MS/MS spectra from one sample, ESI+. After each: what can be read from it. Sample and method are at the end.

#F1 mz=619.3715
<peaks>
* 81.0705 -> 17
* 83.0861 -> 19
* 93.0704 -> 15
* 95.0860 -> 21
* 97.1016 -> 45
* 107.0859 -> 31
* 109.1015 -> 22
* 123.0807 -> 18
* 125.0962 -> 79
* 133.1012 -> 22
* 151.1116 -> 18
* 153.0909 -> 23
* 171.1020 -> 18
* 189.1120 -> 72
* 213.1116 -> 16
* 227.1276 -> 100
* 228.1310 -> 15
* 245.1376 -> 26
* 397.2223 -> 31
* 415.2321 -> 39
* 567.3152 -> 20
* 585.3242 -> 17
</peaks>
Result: Tentative composition C31H55O12+. This ion alone may not settle the call. Confidence 0.77. It comes off at 4.7 min.
Peak formulas, by exact mass: 81.0705 C6H9+ | 83.0861 C6H11+ | 93.0704 C7H9+ | 95.0860 C7H11+ | 97.1016 C7H13+ | 107.0859 C8H11+ | 109.1015 C8H13+ | 125.0962 C8H13O+ | 133.1012 C10H13+ | 151.1116 C10H15O+ | 153.0909 C9H13O2+ | 171.1020 C9H15O3+ | 189.1120 C9H17O4+ | 213.1116 C11H17O4+ | 227.1276 C12H19O4+ | 245.1376 C12H21O5+ | 397.2223 C21H33O7+ | 415.2321 C21H35O8+ | 567.3152 C30H47O10+

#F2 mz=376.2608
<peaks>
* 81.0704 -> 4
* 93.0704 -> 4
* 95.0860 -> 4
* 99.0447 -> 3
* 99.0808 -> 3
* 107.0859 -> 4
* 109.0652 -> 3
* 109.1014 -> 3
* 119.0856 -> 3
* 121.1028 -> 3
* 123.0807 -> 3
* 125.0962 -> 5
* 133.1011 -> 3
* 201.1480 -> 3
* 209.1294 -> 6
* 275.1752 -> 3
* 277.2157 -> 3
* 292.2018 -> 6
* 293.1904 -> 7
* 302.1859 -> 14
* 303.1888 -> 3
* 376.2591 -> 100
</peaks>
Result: Tentatively CC(C)(C)C(=O)Nc1cc(NC(=O)C(C)(C)C)cc(NC(=O)C(C)(C)C)c1 (C21H33N3O3, [M+H]+). A better scan would help confirm this. Confidence 0.61. It comes off at 4.7 min.
Chance of each structure for C21H33N3O3 [M+H]+: CC(C)(C)C(=O)Nc1cc(NC(=O)C(C)(C)C)cc(NC(=O)C(C)(C)C)c1, p=61% | N-[3,5-bis(2-methylbutanoylamino)phenyl]-2-methylbutanamide, CCC(C)C(=O)Nc1cc(NC(=O)C(C)CC)cc(NC(=O)C(C)CC)c1, p=4% | other, p=35%
Peak formulas, by exact mass: 81.0704 C6H9+ | 93.0704 C7H9+ | 95.0860 C7H11+ | 99.0447 C5H7O2+ | 99.0808 C6H11O+ | 107.0859 C8H11+ | 109.0652 C7H9O+ | 109.1014 C8H13+ | 119.0856 C9H11+ | 125.0962 C8H13O+ | 133.1011 C10H13+ | 201.1480 C11H21O3+ | 209.1294 C11H17N2O2+ | 275.1752 C16H23N2O2+ | 277.2157 C18H29O2+ | 292.2018 C16H26N3O2+ | 302.1859 C17H24N3O2+ | 376.2591 precursor

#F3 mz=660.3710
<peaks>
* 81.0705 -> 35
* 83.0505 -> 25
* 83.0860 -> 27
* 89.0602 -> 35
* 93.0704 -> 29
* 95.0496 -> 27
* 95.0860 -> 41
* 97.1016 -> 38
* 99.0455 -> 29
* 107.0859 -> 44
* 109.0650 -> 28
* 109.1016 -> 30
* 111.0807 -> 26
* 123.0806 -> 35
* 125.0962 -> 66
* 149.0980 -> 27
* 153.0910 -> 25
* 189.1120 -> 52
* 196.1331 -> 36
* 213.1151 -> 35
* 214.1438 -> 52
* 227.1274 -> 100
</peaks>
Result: Tentative composition C32H50N7O8+. This spectrum alone may not be enough to confirm it. Confidence 0.55. It comes off at 4.7 min.
Peak formulas, by exact mass: 81.0705 C6H9+ | 83.0860 C6H11+ | 93.0704 C7H9+ | 95.0496 C6H7O+ | 95.0860 C7H11+ | 97.1016 C7H13+ | 107.0859 C8H11+ | 109.0650 C7H9O+ | 109.1016 C8H13+ | 111.0807 C7H11O+ | 125.0962 C8H13O+ | 153.0910 C9H13O2+ | 189.1120 C9H17O4+ | 196.1331 C11H18NO2+ | 213.1151 C14H15NO+• | 214.1438 C11H20NO3+ | 227.1274 C12H19O4+

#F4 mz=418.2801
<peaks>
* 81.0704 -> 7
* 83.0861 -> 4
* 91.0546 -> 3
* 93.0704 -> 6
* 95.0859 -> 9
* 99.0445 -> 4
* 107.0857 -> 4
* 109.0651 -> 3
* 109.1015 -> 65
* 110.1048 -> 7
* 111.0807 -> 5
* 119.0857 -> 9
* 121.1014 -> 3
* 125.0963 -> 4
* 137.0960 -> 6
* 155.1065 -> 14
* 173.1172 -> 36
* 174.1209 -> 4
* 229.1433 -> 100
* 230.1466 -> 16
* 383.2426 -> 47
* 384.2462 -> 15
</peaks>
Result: Tentative composition C21H40NO7+. It comes off at 4.7 min.
Peak formulas, by exact mass: 81.0704 C6H9+ | 93.0704 C7H9+ | 95.0859 C7H11+ | 107.0857 C8H11+ | 109.1015 C8H13+ | 111.0807 C7H11O+ | 119.0857 C9H11+ | 125.0963 C8H13O+ | 137.0960 C9H13O+ | 155.1065 C9H15O2+ | 173.1172 C9H17O3+ | 229.1433 C12H21O4+ | 383.2426 C21H35O6+

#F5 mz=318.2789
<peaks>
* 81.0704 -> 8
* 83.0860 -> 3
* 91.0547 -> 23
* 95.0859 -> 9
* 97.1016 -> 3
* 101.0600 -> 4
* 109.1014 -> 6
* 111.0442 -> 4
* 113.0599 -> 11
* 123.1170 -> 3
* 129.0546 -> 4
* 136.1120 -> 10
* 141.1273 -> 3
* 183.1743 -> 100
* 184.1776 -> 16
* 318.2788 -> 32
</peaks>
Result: Ion C21H36NO+, likely [M]+ of C21H36NO; structure open. Confidence 0.80. It comes off at 4.7 min.
Chance of each structure for C21H36NO [M]+: CCCCCCCCC(=O)CCC[N+](C)(C)Cc1ccccc1 (in silico), p=13% | other, p=87%
Peak formulas, by exact mass: 81.0704 C6H9+ | 91.0547 C7H7+ | 95.0859 C7H11+ | 109.1014 C8H13+ | 136.1120 C9H14N+ | 183.1743 C12H23O+ | 318.2788 precursor

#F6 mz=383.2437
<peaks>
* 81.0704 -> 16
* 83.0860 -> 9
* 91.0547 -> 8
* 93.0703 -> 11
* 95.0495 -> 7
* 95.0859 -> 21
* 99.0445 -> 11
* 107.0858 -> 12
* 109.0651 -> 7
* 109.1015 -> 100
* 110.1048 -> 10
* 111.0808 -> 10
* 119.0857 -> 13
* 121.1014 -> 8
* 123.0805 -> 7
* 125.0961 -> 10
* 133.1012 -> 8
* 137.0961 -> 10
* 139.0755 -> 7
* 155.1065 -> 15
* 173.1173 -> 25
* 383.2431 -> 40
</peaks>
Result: Tentative composition C21H35O6+. Confidence 0.73. It comes off at 4.7 min.
Peak formulas, by exact mass: 81.0704 C6H9+ | 83.0860 C6H11+ | 91.0547 C7H7+ | 93.0703 C7H9+ | 95.0495 C6H7O+ | 95.0859 C7H11+ | 99.0445 C5H7O2+ | 107.0858 C8H11+ | 109.0651 C7H9O+ | 109.1015 C8H13+ | 111.0808 C7H11O+ | 119.0857 C9H11+ | 121.1014 C9H13+ | 125.0961 C8H13O+ | 133.1012 C10H13+ | 137.0961 C9H13O+ | 139.0755 C8H11O2+ | 155.1065 C9H15O2+ | 173.1173 C9H17O3+ | 383.2431 precursor

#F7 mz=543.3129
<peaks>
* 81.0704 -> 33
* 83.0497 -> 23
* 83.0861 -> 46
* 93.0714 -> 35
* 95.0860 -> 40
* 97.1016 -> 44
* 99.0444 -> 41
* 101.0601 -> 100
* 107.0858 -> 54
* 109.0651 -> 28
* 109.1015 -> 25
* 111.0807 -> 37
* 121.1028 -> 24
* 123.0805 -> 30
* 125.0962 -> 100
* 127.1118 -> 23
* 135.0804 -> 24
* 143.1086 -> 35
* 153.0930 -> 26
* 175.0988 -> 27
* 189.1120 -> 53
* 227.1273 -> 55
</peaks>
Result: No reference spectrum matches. No confident formula. Small ions: 135.0804 C9H11O+, 127.1118 C8H15O+, 125.0962 C8H13O+, 111.0807 C7H11O+, 109.1015 C8H13+, 109.0651 C7H9O+, 107.0858 C8H11+, 101.0601 C5H9O2+, 99.0444 C5H7O2+, 97.1016 C7H13+, 95.0860 C7H11+, 83.0861 C6H11+, 83.0497 C5H7O+, 81.0704 C6H9+. It comes off at 4.7 min.

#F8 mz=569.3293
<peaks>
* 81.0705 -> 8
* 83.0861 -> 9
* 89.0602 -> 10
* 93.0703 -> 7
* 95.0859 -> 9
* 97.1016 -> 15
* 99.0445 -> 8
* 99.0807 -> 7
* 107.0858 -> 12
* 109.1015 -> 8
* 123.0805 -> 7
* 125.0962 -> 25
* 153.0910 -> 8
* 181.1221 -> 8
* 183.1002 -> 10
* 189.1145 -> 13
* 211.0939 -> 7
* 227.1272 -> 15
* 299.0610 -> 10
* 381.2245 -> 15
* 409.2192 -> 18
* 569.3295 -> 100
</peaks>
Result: Ion C28H50NaO10+, likely [M+Na]+ of C28H50O10; structure open. This ion alone may not settle the call. Confidence 0.89. It comes off at 4.7 min.
Peak formulas, by exact mass: 81.0705 C6H9+ | 83.0861 C6H11+ | 89.0602 C4H9O2+ | 93.0703 C7H9+ | 95.0859 C7H11+ | 97.1016 C7H13+ | 99.0445 C5H7O2+ | 99.0807 C6H11O+ | 107.0858 C8H11+ | 109.1015 C8H13+ | 125.0962 C8H13O+ | 153.0910 C9H13O2+ | 181.1221 C11H17O2+ | 183.1002 C8H16NaO3+ | 211.0939 C9H16NaO4+ | 227.1272 C12H19O4+ | 381.2245 C19H34NaO6+ | 409.2192 C20H34NaO7+ | 569.3295 precursor

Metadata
Source given for the study: environmental samples
Instrument: Q-Exactive
Preparation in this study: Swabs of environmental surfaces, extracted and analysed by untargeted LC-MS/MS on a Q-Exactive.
This injection: setting: human habitat; material: environmental swab
Title: MS Human Habitat Group 2
MassIVE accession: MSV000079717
